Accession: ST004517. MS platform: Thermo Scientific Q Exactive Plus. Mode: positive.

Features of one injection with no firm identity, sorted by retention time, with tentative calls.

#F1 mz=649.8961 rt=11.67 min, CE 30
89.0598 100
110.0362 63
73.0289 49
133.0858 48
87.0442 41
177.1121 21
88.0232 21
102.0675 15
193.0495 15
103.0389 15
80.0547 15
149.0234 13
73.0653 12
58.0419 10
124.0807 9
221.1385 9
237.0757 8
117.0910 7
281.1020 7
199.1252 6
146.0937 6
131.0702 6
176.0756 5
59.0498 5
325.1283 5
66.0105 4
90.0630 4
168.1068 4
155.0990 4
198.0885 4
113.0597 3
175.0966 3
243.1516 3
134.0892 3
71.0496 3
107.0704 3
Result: Low-mass fragments fit 131.0702 C6H11O3+, 117.0910 C6H13O2+, 103.0389 C4H7O3+, 89.0598 C4H9O2+, 87.0442 C4H7O2+, 73.0653 C4H9O+, 73.0289 C3H5O2+. Often a marker: 89.0598 (polyethylene glycol unit); isomers are possible. The spectrum may be mixed.

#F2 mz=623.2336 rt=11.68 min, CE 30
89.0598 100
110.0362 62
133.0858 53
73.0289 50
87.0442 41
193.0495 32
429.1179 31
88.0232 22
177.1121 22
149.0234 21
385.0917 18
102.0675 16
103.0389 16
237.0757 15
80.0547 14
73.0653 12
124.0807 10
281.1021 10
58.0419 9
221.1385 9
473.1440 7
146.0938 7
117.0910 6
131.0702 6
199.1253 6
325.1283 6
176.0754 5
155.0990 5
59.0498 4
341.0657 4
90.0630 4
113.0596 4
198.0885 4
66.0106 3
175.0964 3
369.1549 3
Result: Tentative formulas, best first: C30H39O14+ (score 0.76, explains 88%). If right, neutral C30H38O14, [M+H]+. Assuming C30H39O14+: assigned ions: 473.1440 C24H25O10+, 429.1179 C22H21O9+, 385.0917 C20H17O8+, 341.0657 C18H13O7+, 325.1283 C16H21O7+, 281.1021 C14H17O6+, 237.0757 C12H13O5+, 221.1385 C10H21O5+, 193.0495 C10H9O4+, 177.1121 C8H17O4+, 149.0234 C8H5O3+, 131.0702 C6H11O3+, 117.0910 C6H13O2+, 103.0389 C4H7O3+, 89.0598 C4H9O2+, 87.0442 C4H7O2+, 73.0653 C4H9O+, 73.0289 C3H5O2+, 59.0498 C3H7O+. The spectrum may be mixed.

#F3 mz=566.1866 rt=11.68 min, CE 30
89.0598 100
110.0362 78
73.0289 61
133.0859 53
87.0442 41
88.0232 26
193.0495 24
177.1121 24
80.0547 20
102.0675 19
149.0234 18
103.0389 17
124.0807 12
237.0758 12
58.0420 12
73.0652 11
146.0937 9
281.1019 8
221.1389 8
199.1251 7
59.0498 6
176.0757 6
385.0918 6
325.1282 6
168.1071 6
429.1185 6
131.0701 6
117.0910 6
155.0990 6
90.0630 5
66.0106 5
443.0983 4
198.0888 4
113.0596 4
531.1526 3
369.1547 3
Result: Tentative formulas, best first: C26H32NO13+ (score 0.86, explains 84%). If right, neutral C26H28O13, [M+NH4]+. Assuming C26H32NO13+: peaks explained: 429.1185 C22H21O9+, 385.0918 C20H17O8+, 325.1282 C16H21O7+, 281.1019 C14H17O6+, 237.0758 C12H13O5+, 221.1389 C10H21O5+, 193.0495 C10H9O4+, 177.1121 C8H17O4+, 149.0234 C8H5O3+, 131.0701 C6H11O3+, 117.0910 C6H13O2+, 103.0389 C4H7O3+, 89.0598 C4H9O2+, 87.0442 C4H7O2+, 73.0652 C4H9O+, 73.0289 C3H5O2+, 59.0498 C3H7O+. The spectrum may be mixed.

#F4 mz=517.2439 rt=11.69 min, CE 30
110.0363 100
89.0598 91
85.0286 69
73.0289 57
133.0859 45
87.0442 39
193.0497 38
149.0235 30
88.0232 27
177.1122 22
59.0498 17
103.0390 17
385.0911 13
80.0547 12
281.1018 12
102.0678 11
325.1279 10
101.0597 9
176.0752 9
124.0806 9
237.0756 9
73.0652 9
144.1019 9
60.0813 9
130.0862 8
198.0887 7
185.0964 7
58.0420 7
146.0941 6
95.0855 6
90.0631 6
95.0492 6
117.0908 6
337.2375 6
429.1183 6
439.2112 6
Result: Tentative formulas, best first: C28H37O9+ (score 0.61, explains 82%). Assuming C28H37O9+: peaks explained: 439.2112 C26H31O6+, 337.2375 C20H33O4+, 325.1279 C16H21O7+, 281.1018 C14H17O6+, 237.0756 C12H13O5+, 193.0497 C10H9O4+, 185.0964 C13H13O+, 177.1122 C8H17O4+, 149.0235 C8H5O3+, 117.0908 C6H13O2+, 103.0390 C4H7O3+, 101.0597 C5H9O2+, 95.0855 C7H11+, 95.0492 C6H7O+, 89.0598 C4H9O2+, 87.0442 C4H7O2+, 85.0286 C4H5O2+, 73.0652 C4H9O+, 73.0289 C3H5O2+, 59.0498 C3H7O+. The spectrum may be mixed.

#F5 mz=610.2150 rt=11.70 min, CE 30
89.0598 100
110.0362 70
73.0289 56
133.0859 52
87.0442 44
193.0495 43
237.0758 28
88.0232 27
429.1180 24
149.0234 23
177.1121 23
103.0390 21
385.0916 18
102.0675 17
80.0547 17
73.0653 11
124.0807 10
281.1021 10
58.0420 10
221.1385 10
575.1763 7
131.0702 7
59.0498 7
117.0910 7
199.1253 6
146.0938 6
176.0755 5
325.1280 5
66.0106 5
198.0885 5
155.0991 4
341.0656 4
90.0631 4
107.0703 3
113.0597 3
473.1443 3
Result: Low-mass fragments fit 131.0702 C6H11O3+, 117.0910 C6H13O2+, 103.0390 C4H7O3+, 89.0598 C4H9O2+, 87.0442 C4H7O2+, 73.0653 C4H9O+, 73.0289 C3H5O2+, 59.0498 C3H7O+. Often a marker: 89.0598 (polyethylene glycol unit); isomers are possible. Tentative formulas, best first: C28H36NO14+ (score 0.26, explains 88%). The spectrum may be mixed.

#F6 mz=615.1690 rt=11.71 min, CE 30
89.0597 100 C4H9O2+
110.0362 72 C6H6O2+•
73.0288 55 C3H5O2+
133.0858 54
615.1678 45 C28H32NaO14+ (precursor)
87.0441 43 C4H7O2+
177.1120 25 C8H17O4+
88.0231 20
193.0494 20 C10H9O4+
103.0388 17 C4H7O3+
149.0233 16 C8H5O3+
237.0754 15 C12H13O5+
80.0547 14
102.0675 12
73.0652 12 C4H9O+
124.0805 10
221.1384 10 C10H21O5+
281.1016 10 C14H17O6+
117.0909 8 C6H13O2+
59.0497 7 C3H7O+
58.0419 7
176.0753 7
131.0701 7 C6H11O3+
146.0937 6
199.1252 6
325.1280 5 C16H21O7+
155.0989 5
198.0883 5
90.0629 5
66.0105 4
175.0962 4
168.1070 4
369.1539 3
113.0595 3
129.0546 3
134.0890 3
Result: Best ion formula, uncertain: C28H32NaO14+. This spectrum alone may not be enough to confirm it. Confidence 0.67. The spectrum may be mixed.

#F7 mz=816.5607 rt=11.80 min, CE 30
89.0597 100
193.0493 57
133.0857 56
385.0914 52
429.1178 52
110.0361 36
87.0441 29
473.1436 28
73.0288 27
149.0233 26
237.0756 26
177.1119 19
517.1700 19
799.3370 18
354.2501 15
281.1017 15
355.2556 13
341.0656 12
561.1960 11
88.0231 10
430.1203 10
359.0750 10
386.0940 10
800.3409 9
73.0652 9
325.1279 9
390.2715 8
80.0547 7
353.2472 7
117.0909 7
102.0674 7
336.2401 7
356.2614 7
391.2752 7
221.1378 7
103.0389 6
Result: Low-mass fragments fit 117.0909 C6H13O2+, 103.0389 C4H7O3+, 89.0597 C4H9O2+, 87.0441 C4H7O2+, 73.0652 C4H9O+, 73.0288 C3H5O2+. Often a marker: 89.0597 (polyethylene glycol unit); isomers are possible. The spectrum may be mixed.

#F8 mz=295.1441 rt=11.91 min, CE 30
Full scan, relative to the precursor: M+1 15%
295.1441 100 C18H19N2O2+ (precursor)
280.1206 7 C17H16N2O2+•
85.0285 7 C4H5O2+
235.1229 6 C16H15N2+
164.0706 4 C9H10NO2+
130.0651 4 C9H8N+
277.1336 3 C18H17N2O+
136.0757 3 C8H10NO+
222.1150 3 C15H14N2+•
249.1382 2 C17H17N2+
236.1305 2 C16H16N2+•
221.1074 2 C15H13N2+
60.0813 2 C3H10N+
166.0867 2 C9H12NO2+
67.0548 1 C5H7+
93.0698 1 C7H9+
81.0701 1 C6H9+
91.0541 1 C7H7+
95.0854 1 C7H11+
79.0545 1 C6H7+
132.0809 1 C9H10N+
105.0699 1 C8H9+
119.0860 1 C9H11+
131.0854 1 C10H11+
144.1016 1
120.0807 1 C8H10N+
178.0859 1 C10H12NO2+
220.1007 1
117.0698 1 C9H9+
121.1012 1 C9H13+
106.0651 1 C7H8N+
160.0759 1 C10H10NO+
109.1011 1 C8H13+
277.2167 1
162.1123 1
223.1218 1
Result: Composition C18H19N2O2+; not identified further. This scan alone may not settle the call. Confidence 0.97.

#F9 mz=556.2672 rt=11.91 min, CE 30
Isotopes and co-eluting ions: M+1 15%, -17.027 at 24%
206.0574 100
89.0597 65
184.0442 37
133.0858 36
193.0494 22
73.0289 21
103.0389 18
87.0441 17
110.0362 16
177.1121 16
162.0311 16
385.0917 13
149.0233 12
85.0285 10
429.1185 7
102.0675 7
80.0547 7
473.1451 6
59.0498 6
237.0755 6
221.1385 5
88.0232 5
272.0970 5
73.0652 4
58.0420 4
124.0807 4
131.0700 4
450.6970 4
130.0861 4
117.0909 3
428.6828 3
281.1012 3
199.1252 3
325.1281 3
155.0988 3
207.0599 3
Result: Low-mass fragments fit 103.0389 C4H7O3+, 89.0597 C4H9O2+, 87.0441 C4H7O2+, 85.0285 C4H5O2+, 73.0289 C3H5O2+, 59.0498 C3H7O+. Often a marker: 89.0597 (polyethylene glycol unit); isomers are possible. Tentative formulas, best first: C27H43NO9P+ (score 0.33, explains 94%).

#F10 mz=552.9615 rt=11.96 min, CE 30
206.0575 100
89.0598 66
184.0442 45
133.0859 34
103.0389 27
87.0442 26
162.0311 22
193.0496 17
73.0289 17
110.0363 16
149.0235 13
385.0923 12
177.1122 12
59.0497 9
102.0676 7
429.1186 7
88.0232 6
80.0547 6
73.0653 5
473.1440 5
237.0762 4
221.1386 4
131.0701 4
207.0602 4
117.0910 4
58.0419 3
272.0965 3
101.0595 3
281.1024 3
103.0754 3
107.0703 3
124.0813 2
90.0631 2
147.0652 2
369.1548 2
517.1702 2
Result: Low-mass fragments fit 103.0389 C4H7O3+, 89.0598 C4H9O2+, 87.0442 C4H7O2+, 73.0289 C3H5O2+, 59.0497 C3H7O+. Often a marker: 89.0598 (polyethylene glycol unit); isomers are possible. Tentative formulas, best first: C13H15O20P2+ (score 0.12, explains 81%). The spectrum may be mixed.

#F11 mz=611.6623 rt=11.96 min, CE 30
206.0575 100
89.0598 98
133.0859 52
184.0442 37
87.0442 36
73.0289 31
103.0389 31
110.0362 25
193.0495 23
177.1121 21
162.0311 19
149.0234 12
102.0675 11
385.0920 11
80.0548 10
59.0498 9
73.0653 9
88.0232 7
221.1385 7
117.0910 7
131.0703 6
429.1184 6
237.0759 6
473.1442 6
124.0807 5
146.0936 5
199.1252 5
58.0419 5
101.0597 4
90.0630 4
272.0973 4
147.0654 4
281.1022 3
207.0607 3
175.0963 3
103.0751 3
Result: Low-mass fragments fit 131.0703 C6H11O3+, 117.0910 C6H13O2+, 103.0389 C4H7O3+, 89.0598 C4H9O2+, 87.0442 C4H7O2+, 73.0653 C4H9O+, 73.0289 C3H5O2+, 59.0498 C3H7O+. Often a marker: 89.0598 (polyethylene glycol unit); isomers are possible. The spectrum may be mixed.

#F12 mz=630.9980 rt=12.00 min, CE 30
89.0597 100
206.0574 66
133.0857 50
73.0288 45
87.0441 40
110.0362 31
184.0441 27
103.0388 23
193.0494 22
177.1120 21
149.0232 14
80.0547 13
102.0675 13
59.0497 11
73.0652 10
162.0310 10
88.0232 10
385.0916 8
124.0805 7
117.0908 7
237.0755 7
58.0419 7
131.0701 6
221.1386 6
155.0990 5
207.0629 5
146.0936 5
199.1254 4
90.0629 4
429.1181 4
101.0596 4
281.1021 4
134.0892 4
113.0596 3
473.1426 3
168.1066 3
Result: Low-mass fragments fit 131.0701 C6H11O3+, 117.0908 C6H13O2+, 103.0388 C4H7O3+, 89.0597 C4H9O2+, 87.0441 C4H7O2+, 73.0652 C4H9O+, 73.0288 C3H5O2+, 59.0497 C3H7O+. Often a marker: 89.0597 (polyethylene glycol unit); isomers are possible. The spectrum may be mixed.

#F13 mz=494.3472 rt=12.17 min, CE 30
89.0597 100
59.0498 97 C3H7O+
206.0572 90 C11H10O4+•
101.0596 87 C5H9O2+
133.0860 52
120.0656 48 C4H10NO3+
458.3256 46 C28H44NO4+
73.0289 45 C3H5O2+
87.0439 44 C4H7O2+
110.0362 39 C6H6O2+•
184.0443 34
193.0496 31 C10H9O4+
344.3167 29 C20H42NO3+
149.0232 24 C8H5O3+
177.1126 19
302.0790 19
117.0911 18 C6H13O2+
237.0755 16 C12H13O5+
155.0104 15
162.0307 15 C9H6O3+•
494.3419 14 C28H48NO6+ (precursor)
81.0700 13 C6H9+
476.3350 12 C28H46NO5+
88.0231 12
103.0391 11 C4H7O3+
74.0605 11 C3H8NO+
130.0863 10 C6H12NO2+
102.0679 10
90.0633 10
325.1278 10
219.0655 9 C12H11O4+
67.0551 8 C5H7+
109.1008 8 C8H13+
54.0140 8
207.0606 8
56.0500 8 C3H6N+
Result: Likely formula C28H47NO6 ([M+H]+, ion C28H48NO6+). Likely class: Steroids and steroid derivatives. Confidence 0.76. The spectrum may be mixed.

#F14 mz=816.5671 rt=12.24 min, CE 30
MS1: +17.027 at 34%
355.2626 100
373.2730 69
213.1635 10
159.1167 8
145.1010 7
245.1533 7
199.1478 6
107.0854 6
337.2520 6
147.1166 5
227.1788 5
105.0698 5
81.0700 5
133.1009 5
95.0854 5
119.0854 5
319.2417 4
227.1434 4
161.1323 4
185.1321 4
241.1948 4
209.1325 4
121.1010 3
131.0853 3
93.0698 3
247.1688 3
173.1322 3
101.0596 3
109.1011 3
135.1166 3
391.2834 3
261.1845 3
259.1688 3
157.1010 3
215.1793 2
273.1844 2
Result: Low-mass fragments fit 159.1167 C12H15+, 147.1166 C11H15+, 145.1010 C11H13+, 107.0854 C8H11+, 105.0698 C8H9+.

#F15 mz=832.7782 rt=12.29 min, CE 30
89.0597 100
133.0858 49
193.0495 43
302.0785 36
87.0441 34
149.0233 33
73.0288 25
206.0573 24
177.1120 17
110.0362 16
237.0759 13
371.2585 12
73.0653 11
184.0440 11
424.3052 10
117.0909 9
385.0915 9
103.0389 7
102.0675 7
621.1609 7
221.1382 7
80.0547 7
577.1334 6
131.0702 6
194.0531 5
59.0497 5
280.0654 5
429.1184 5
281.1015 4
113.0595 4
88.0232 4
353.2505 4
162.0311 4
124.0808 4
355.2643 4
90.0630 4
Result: Low-mass fragments fit 131.0702 C6H11O3+, 117.0909 C6H13O2+, 103.0389 C4H7O3+, 89.0597 C4H9O2+, 87.0441 C4H7O2+, 73.0653 C4H9O+, 73.0288 C3H5O2+, 59.0497 C3H7O+. Often a marker: 89.0597 (polyethylene glycol unit); isomers are possible. The spectrum may be mixed.

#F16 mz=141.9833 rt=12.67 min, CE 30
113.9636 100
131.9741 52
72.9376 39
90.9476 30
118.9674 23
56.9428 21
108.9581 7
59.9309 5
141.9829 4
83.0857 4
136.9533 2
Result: Reads as inorganic or metal-containing ion. Confidence 0.80. The spectrum may be mixed.
